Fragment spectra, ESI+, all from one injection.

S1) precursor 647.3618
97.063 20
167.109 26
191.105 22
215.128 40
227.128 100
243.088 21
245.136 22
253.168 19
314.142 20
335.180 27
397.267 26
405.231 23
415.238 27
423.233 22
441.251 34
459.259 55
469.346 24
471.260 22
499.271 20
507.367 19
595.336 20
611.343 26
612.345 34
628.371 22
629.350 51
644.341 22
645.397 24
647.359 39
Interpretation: Losses from the precursor: H2O to 629.350, 2 H2O to 611.343. No confident formula. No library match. RT 304 s.

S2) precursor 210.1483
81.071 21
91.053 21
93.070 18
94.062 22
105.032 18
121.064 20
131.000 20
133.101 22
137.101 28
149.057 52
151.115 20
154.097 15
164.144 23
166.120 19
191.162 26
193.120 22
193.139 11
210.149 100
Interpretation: Best ion formula, uncertain: C12H20NO2+. RT 304 s.

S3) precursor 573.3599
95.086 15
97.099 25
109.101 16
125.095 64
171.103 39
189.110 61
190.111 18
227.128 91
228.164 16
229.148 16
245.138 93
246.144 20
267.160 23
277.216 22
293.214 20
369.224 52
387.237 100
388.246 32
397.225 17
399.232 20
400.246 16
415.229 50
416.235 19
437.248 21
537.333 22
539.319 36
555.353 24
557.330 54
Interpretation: Losses from the precursor: H2O to 555.353. Fragments with one fitting formula: 95.086 C7H11+. No confident formula. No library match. RT 306 s.

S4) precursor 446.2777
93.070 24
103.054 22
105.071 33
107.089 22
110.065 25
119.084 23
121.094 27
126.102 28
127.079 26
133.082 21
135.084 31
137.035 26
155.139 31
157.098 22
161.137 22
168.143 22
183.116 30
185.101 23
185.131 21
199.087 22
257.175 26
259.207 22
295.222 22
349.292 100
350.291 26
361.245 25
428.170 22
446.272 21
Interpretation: No confident formula. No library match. RT 347 s.

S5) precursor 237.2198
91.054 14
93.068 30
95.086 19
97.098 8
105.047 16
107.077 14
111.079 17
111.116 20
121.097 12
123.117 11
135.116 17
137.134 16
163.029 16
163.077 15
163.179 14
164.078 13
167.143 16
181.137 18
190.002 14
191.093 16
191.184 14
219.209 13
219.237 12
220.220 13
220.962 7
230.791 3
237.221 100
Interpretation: Best ion formula, uncertain: C16H29O+. RT 433 s.

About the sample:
Source: Homo sapiens
Instrument: maXis
Method: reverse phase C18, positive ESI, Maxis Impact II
Time: Week 12
Material: skin swab, upper back
Clinical group: healthy
Dataset: Lululemon clothes study
